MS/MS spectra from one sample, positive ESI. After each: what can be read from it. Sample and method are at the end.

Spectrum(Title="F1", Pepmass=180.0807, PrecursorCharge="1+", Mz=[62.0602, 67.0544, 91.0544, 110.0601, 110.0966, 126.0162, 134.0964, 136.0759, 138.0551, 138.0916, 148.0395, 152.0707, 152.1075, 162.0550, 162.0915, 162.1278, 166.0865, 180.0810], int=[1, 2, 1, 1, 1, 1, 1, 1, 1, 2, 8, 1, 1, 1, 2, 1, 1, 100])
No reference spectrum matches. Formula: undetermined. Fragments with one fitting formula: 62.0602 C2H8NO+. RT 11.6 min.

Spectrum(Title="F2", Pepmass=536.3278, PrecursorCharge="1+", Mz=[57.0338, 59.0494, 83.0493, 87.0443, 89.0599, 99.0442, 101.0599, 107.0705, 119.0705, 131.0705, 133.0861, 145.0861, 151.0968, 163.0967, 177.1125, 189.1126, 207.1228, 493.2831], int=[20, 5, 3, 9, 100, 10, 70, 7, 6, 3, 59, 53, 5, 14, 3, 2, 10, 3], ion=["C3H5O+", "C3H7O+", "", "C4H7O2+", "C4H9O2+", "C5H7O2+", "C5H9O2+", "C4H11O3+", "C5H11O3+", "", "C6H13O3+", "C7H13O3+", "C6H15O4+", "C7H15O4+", "", "", "C9H19O5+", ""])
Likely formula C22H46O13 ([M+NH4]+, ion C22H50NO13+). Estimated probability 0.87. RT 11.6 min.
Ranked candidates for C22H46O13 [M+NH4]+: OCCOCCOCCOCCOCC(O)COCC(O)COCCOCCOCCOCCO (in silico) (0.09) | OCCOCCOCCOCC(O)COCCOCCOCC(O)COCCOCCOCCO (in silico) (0.05) | OCCOCC(COCCO)(COCCO)COCC(COCCO)(COCCO)COCCO (0.03) | none of these (0.83)

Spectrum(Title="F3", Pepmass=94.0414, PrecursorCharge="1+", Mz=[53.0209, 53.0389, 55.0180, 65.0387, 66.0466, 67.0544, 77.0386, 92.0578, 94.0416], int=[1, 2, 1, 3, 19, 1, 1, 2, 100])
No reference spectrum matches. Formula: undetermined. Precursor loses CO to 66.0466. Fragments with one fitting formula: 65.0387 C5H5+, 53.0389 C4H5+. RT 11.6 min.

Spectrum(Title="F4", Pepmass=171.1490, Mz=[61.0109, 72.0445, 83.0857, 89.0711, 114.9710, 124.9366, 125.0963, 128.9866, 143.0025, 143.0858, 153.0914, 155.0024, 156.0936, 157.0180, 171.1494], int=[2, 25, 6, 55, 4, 2, 2, 7, 6, 3, 2, 4, 2, 74, 100], ion=["", "C3H6NO+", "C6H11+", "C3H9N2O+", "", "", "", "", "", "", "", "", "", "", "C9H19N2O+ (precursor)"])
Ion formula probably C9H19N2O+. Estimated probability 0.75. RT 11.7 min.

Spectrum(Title="F5", Pepmass=476.2704, PrecursorCharge="1+", Mz=[57.0338, 87.0442, 89.0598, 99.0442, 101.0599, 103.0391, 107.0704, 131.0705, 133.0861, 145.0861, 147.0653, 177.1123], int=[2, 8, 100, 3, 5, 19, 2, 2, 64, 9, 3, 8], ion=["", "C4H7O2+", "C4H9O2+", "", "C5H9O2+", "C4H7O3+", "", "", "C6H13O3+", "C7H13O3+", "", "C8H17O4+"])
Likely formula C19H38O12 ([M+NH4]+, ion C19H42NO12+). Estimated probability 0.86. RT 11.7 min.

Spectrum(Title="F6", Pepmass=298.1912, PrecursorCharge="1+", Mz=[194.0967, 195.1046, 239.1180, 280.1808, 281.1649], int=[4, 18, 100, 4, 14], ion=["C14H12N+", "C14H13N+•", "C15H15N2O+ (piece *CCC(C(N)=O)(c1ccccc1)c1ccccn1)", "C18H22N3+", "C18H21N2O+"])
[M+H]+ of C18H23N3O, probably mono-isopropyl-disopyramide, CC(C)NCCC(C(N)=O)(c1ccccc1)c1ccccn1. Likely class: Pyridines and derivatives. Estimated probability 0.79. RT 11.7 min.
Ranked candidates for C18H23N3O [M+H]+: mono-isopropyl-disopyramide, CC(C)NCCC(C(N)=O)(c1ccccc1)c1ccccn1 (0.79) | none of these (0.21)

Spectrum(Title="F7", Pepmass=255.1126, Mz=[87.0442, 169.0762, 255.1129], int=[11, 40, 100], ion=["C4H7O2+", "C11H9N2+", "C15H15N2O2+ (precursor)"])
Ion formula probably C15H15N2O2+. Estimated probability 0.65. RT 11.7 min.

Spectrum(Title="F8", Pepmass=73.0649, Mz=[53.0025, 53.0389, 55.0545, 58.0416, 73.0649], int=[7, 2, 58, 3, 100], ion=["", "", "C4H7+", "", "C4H9O+ (precursor)"])
Likely formula C4H8O ([M+H]+, ion C4H9O+). Likely class: Organooxygen compounds. Estimated probability 0.94. RT 11.7 min.
Ranked candidates for C4H8O [M+H]+: Butanone, CCC(C)=O (0.47) | 2-methylpropanal, CC(C)C=O (0.11) | none of these (0.42)

Spectrum(Title="F9", Pepmass=217.1069, Mz=[55.0545, 83.0493, 83.0856, 85.0650, 101.0600, 111.0443, 127.0756, 129.0548, 143.0024, 143.0704, 155.0705, 157.0113, 157.0181, 157.1013, 173.0812, 175.1123, 199.0968, 217.1062], int=[4, 6, 4, 5, 5, 21, 4, 8, 11, 5, 93, 10, 37, 5, 18, 4, 6, 100], ion=["", "C5H7O+", "C6H11+", "C5H9O+", "C5H9O2+", "C6H7O2+", "C7H11O2+", "C6H9O3+", "", "C7H11O3+", "C8H11O3+", "", "", "", "C8H13O4+", "", "C10H15O4+", "C10H17O5+ (precursor)"])
Likely formula C10H16O5 ([M+H]+, ion C10H17O5+). A better scan would help confirm this. Estimated probability 0.76. RT 11.7 min.
Ranked candidates: Lactone G (AA-DEG), O=C1CCCCC(=O)OCCOCCO1 as [M+H]+ (0.17) | bis(2-hydroxyethyl) hexanedioate, O=C(CCCCC(=O)OCCO)OCCO as [M+H-H2O]+ (0.05) | none of these (0.78)

Spectrum(Title="F10", Pepmass=79.0212, Mz=[61.0109, 62.0187, 62.9901, 63.9979, 79.0213], int=[22, 5, 2, 66, 100], ion=["C2H5S+", "", "", "", "C2H7OS+ (precursor)"])
C2H6OS, seen as [M+H]+; assigned to Dimethyl sulfoxide, C[S+](C)[O-]. Estimated probability 0.90. RT 11.7 min.
Ranked candidates for C2H6OS [M+H]+: Dimethyl sulfoxide, C[S+](C)[O-] (0.90) | none of these (0.10)

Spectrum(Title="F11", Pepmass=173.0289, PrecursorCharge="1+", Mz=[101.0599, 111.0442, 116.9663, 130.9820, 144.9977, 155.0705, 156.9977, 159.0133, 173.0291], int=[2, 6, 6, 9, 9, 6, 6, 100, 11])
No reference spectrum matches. Formula: undetermined. Fragments with one fitting formula: 111.0442 C6H7O2+. RT 11.8 min.

Spectrum(Title="F12", Pepmass=418.2647, Mz=[59.0494, 73.0286, 73.0650, 87.0442, 89.0599, 95.0493, 113.0598, 117.0911, 131.0704, 133.0861, 157.0861, 175.0967], int=[2, 5, 3, 100, 18, 2, 10, 2, 15, 11, 3, 3], ion=["", "C3H5O2+", "", "C4H7O2+", "C4H9O2+", "", "C6H9O2+", "", "C6H11O3+", "C6H13O3+", "", ""])
Tentatively COC(O)COCCOCCOCCOCCOCCOCCOCCO or a related isomer (C17H36O10, [M+NH4]+). Estimated probability 0.50. RT 11.8 min.
Ranked candidates for C17H36O10 [M+NH4]+: COC(O)COCCOCCOCCOCCOCCOCCOCCO (0.17) | none of these (0.83)

Spectrum(Title="F13", Pepmass=240.1798, PrecursorCharge="1+", Mz=[59.0494, 67.0545, 89.0598, 103.0755, 147.1018, 154.0323, 172.1082, 180.1220, 194.0278, 194.1178, 195.1005, 196.1076, 222.0220, 222.0863, 222.1124, 222.1320, 222.1494, 223.1542], int=[68, 4, 4, 100, 12, 16, 5, 9, 8, 5, 3, 14, 9, 5, 5, 6, 6, 4], ion=["C3H7O+", "", "", "C5H11O2+", "C7H15O3+", "", "", "", "", "", "", "", "", "", "", "", "", "C10H23O5+"])
Tentatively Tetraglyme, COCCOCCOCCOCCOC (C10H22O5, [M+NH4]+). A better scan would help confirm this. Estimated probability 0.53. RT 11.8 min.
Ranked candidates for C10H22O5 [M+NH4]+: Tetraglyme, COCCOCCOCCOCCOC (0.53) | none of these (0.47)

Spectrum(Title="F14", Pepmass=223.1542, Mz=[59.0494, 89.0599, 103.0756, 121.0650, 121.1016, 135.0806, 149.0965, 159.1173, 162.9637, 163.0758, 163.1118, 165.0912, 177.0914, 177.1276, 179.1181, 205.0863, 205.1228, 223.1544], int=[100, 4, 65, 2, 2, 3, 3, 3, 3, 3, 4, 3, 3, 3, 2, 2, 5, 3], ion=["C3H7O+", "", "C5H11O2+", "", "", "", "", "", "", "", "", "", "", "", "", "", "", "C10H23O5+ (precursor)"])
Tentatively Tetraglyme, COCCOCCOCCOCCOC (C10H22O5, [M+H]+). Likely class: Organooxygen compounds. Estimated probability 0.64. RT 11.8 min.
Ranked candidates for C10H22O5 [M+H]+: Tetraglyme, COCCOCCOCCOCCOC (0.64) | none of these (0.36)

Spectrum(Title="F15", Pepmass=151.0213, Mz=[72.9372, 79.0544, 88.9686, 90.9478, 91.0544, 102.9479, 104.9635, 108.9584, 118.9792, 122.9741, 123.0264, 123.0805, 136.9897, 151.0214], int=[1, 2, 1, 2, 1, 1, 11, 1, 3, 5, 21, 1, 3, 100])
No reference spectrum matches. Formula: undetermined. Precursor loses CO to 123.0264. Fragments with one fitting formula: 79.0544 C6H7+. RT 11.8 min.

Spectrum(Title="F16", Pepmass=340.2593, PrecursorCharge="1+", Mz=[96.0809, 113.1075, 114.0915, 209.1650, 226.1916, 227.1755, 322.2490, 340.2596], int=[10, 3, 10, 37, 5, 23, 100, 65], ion=["C6H10N+", "", "C6H12NO+", "C12H21N2O+", "C12H24N3O+", "C12H23N2O2+", "C18H32N3O2+", "C18H34N3O3+ (precursor)"])
[M+H]+ of C18H33N3O3, probably O=C1CCCCCNC(=O)CCCCCNC(=O)CCCCCN1. Likely class: Lactams. Estimated probability 0.74. RT 11.8 min.
Ranked candidates for C18H33N3O3 [M+H]+: O=C1CCCCCNC(=O)CCCCCNC(=O)CCCCCN1 (0.74) | none of these (0.26)

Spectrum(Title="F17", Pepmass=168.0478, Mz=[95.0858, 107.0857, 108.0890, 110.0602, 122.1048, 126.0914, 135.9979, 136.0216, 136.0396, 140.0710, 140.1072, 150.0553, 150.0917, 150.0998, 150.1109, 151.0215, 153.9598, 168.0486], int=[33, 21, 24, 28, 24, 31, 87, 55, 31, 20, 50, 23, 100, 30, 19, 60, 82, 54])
Ion formula probably C8H10NOS+. RT 11.8 min.

Spectrum(Title="F18", Pepmass=333.1418, PrecursorCharge="1+", Mz=[81.0700, 98.0966, 219.0266, 316.1158, 333.1421], int=[4, 24, 15, 100, 75], ion=["C6H9+", "C6H12N+", "C9H6F3O3+", "C15H17F3NO3+", "C15H20F3N2O3+ (precursor)"])
Tentatively Flecainide meta-O-dealkylated, O=C(NCC1CCCCN1)c1cc(O)ccc1OCC(F)(F)F (C15H19F3N2O3, [M+H]+). Likely class: Benzene and substituted derivatives. Estimated probability 0.69. RT 11.9 min.
Ranked candidates for C15H19F3N2O3 [M+H]+: Flecainide meta-O-dealkylated, O=C(NCC1CCCCN1)c1cc(O)ccc1OCC(F)(F)F (0.69) | none of these (0.31)

Spectrum(Title="F19", Pepmass=73.0649, Mz=[53.0025, 53.0388, 55.0545, 58.0415, 73.0649], int=[5, 3, 82, 3, 100], ion=["", "", "C4H7+", "", "C4H9O+ (precursor)"])
Likely formula C4H8O ([M+H]+, ion C4H9O+). Likely class: Organooxygen compounds. Estimated probability 0.95. RT 11.9 min.
Ranked candidates for C4H8O [M+H]+: Butanone, CCC(C)=O (0.47) | 2-methylpropanal, CC(C)C=O (0.11) | none of these (0.42)

Spectrum(Title="F20", Pepmass=79.0212, Mz=[61.0109, 62.0187, 62.9901, 63.9979, 79.0213], int=[23, 6, 2, 68, 100], ion=["C2H5S+", "", "", "", "C2H7OS+ (precursor)"])
C2H6OS, seen as [M+H]+; assigned to Dimethyl sulfoxide, C[S+](C)[O-]. Estimated probability 0.90. RT 11.9 min.
Ranked candidates for C2H6OS [M+H]+: Dimethyl sulfoxide, C[S+](C)[O-] (0.90) | none of these (0.10)

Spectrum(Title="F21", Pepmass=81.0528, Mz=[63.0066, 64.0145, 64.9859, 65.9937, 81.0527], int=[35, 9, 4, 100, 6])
Ion formula probably C5H6N+. What was isolated is the M+1 isotope of that ion. RT 11.9 min.

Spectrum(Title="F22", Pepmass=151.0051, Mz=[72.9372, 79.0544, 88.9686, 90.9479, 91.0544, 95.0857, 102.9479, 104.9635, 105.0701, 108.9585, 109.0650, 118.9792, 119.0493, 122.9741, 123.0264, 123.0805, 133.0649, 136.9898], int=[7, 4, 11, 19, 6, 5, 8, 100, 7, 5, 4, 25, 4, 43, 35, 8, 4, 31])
Probably not a sample metabolite as such: iron adduct ion, FeC3H11O3+. Estimated probability 0.97. RT 11.9 min.

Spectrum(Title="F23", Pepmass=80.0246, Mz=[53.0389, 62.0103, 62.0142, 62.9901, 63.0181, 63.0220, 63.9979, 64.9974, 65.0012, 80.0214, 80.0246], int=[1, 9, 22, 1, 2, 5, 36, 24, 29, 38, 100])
Ion formula C2H7OS+; adduct and structure open. What was isolated is the M+1 isotope of that ion. RT 11.9 min.

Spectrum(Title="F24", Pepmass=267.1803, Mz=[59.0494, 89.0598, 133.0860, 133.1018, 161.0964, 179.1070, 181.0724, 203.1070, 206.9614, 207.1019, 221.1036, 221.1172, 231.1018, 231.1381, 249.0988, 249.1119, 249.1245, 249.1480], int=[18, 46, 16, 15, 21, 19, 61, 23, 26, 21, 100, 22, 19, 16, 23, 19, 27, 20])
Ion formula probably C12H27O6+. A better scan would help confirm this. RT 12.0 min.

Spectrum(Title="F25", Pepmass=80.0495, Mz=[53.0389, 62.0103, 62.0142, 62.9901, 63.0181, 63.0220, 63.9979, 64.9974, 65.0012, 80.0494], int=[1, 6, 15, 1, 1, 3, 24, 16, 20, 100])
Ion formula probably C5H6N+. RT 12.0 min.

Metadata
Acquired on: Q Exactive HF
Extract: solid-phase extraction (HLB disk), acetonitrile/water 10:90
Setting: river, Luxembourg monitoring
Material: river surface water
Method: LC-HRMS Q Exactive HF, positive mode
Study: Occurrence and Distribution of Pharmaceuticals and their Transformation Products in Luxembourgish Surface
